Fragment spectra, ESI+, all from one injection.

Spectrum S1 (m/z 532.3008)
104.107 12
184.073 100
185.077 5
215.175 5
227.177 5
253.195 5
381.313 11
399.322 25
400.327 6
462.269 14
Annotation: Ion formula probably C26H47NO8P+. Estimated probability 0.76. RT 4.8 min.
Peak formulas, by exact mass: 253.195: C19H25+; 227.177: C17H23+; 104.107: C5H14NO+

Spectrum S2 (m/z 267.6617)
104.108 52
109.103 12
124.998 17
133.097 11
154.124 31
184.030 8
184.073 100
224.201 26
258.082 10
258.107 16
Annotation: No annotation. RT 5.1 min.

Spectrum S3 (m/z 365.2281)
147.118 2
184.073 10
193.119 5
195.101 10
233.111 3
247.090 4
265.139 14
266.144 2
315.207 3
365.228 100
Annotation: Unassigned. RT 5.2 min.

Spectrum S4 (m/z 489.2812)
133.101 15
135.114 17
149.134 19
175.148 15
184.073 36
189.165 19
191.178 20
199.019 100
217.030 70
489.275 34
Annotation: Small ions: 149.134 C11H17+, 133.101 C10H13+. Formula candidates: C26H42NaO7+ 0.13. RT 5.7 min.

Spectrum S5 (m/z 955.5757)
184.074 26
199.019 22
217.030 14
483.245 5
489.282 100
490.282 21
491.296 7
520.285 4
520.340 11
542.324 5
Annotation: Ion formula probably C46H89N2O14P2+. This scan alone may not settle the call. Estimated probability 0.81. RT 5.7 min.
Peak formulas, by exact mass: 542.324: C28H49NO7P+

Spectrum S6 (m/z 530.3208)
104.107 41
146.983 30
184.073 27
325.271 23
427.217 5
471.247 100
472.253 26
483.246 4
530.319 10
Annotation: Tentatively the lipid LPC 17:1 (C25H50NO7P, [M+Na]+). Estimated probability 0.56. RT 5.8 min.
Peak formulas, by exact mass: 530.319: precursor; 471.247: C22H41NaO7P+; 427.217: C20H37NaO6P+; 104.107: C5H14NO+

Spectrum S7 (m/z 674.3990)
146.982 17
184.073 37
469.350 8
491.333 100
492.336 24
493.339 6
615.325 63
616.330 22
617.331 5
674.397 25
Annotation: Tentatively the lipid PC 24:1;O2 (C32H62NO10P, [M+Na]+). Estimated probability 0.65. RT 6.3 min.
Peak formulas, by exact mass: 674.397: precursor; 615.325: C29H53NaO10P+; 146.982: C2H5NaO4P+

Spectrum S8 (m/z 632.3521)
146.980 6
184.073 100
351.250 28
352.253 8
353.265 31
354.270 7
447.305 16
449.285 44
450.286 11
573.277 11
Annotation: Ion formula probably C29H56NNaO10P+. Estimated probability 0.56. RT 6.3 min.
Peak formulas, by exact mass: 573.277: C26H47NaO10P+; 146.980: C2H5NaO4P+

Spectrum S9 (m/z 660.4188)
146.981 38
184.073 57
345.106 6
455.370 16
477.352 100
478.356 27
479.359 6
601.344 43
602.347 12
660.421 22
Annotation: Tentatively the lipid PC 24:0;O (C32H64NO9P, [M+Na]+). Estimated probability 0.51. RT 6.4 min.
Peak formulas, by exact mass: 660.421: precursor; 601.344: C29H55NaO9P+; 146.981: C2H5NaO4P+

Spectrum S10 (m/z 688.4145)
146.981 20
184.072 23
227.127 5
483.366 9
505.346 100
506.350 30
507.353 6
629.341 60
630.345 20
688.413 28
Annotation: Tentatively the lipid PC 25:1;O2 (C33H64NO10P, [M+Na]+). Estimated probability 0.65. RT 6.4 min.
Peak formulas, by exact mass: 688.413: precursor; 629.341: C30H55NaO10P+; 146.981: C2H5NaO4P+

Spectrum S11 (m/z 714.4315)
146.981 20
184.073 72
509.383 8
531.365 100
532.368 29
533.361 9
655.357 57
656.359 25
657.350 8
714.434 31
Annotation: Ion formula probably C35H66NNaO10P+. RT 6.5 min.
Peak formulas, by exact mass: 714.434: precursor; 655.357: C32H57NaO10P+; 146.981: C2H5NaO4P+

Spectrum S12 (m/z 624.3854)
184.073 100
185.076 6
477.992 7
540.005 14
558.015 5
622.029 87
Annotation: Tentatively the lipid PC 22:1;O2 (C30H58NO10P, [M+H]+). RT 6.5 min.

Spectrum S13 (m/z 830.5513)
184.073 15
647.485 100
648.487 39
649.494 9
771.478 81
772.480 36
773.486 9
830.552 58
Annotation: Likely the lipid PC 34:1;O3 (C42H82NO11P, [M+Na]+). Estimated probability 0.81. RT 6.7 min.
Peak formulas, by exact mass: 830.552: precursor; 771.478: C39H73NaO11P+

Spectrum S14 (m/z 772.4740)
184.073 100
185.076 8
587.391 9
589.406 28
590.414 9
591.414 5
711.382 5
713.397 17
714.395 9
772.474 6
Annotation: Ion formula probably C40H71NO11P+. Estimated probability 0.52. RT 6.9 min.
Peak formulas, by exact mass: 772.474: precursor; 714.395: C36H61NO11P+; 713.397: C37H62O11P+

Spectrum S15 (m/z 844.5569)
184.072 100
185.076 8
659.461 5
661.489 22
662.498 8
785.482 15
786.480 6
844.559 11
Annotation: Losses from the precursor: C3H9N to 785.482. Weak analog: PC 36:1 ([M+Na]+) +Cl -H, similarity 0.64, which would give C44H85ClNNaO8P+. RT 7.0 min.

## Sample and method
Source given for the study: animalia
MS platform: maXis
Preparation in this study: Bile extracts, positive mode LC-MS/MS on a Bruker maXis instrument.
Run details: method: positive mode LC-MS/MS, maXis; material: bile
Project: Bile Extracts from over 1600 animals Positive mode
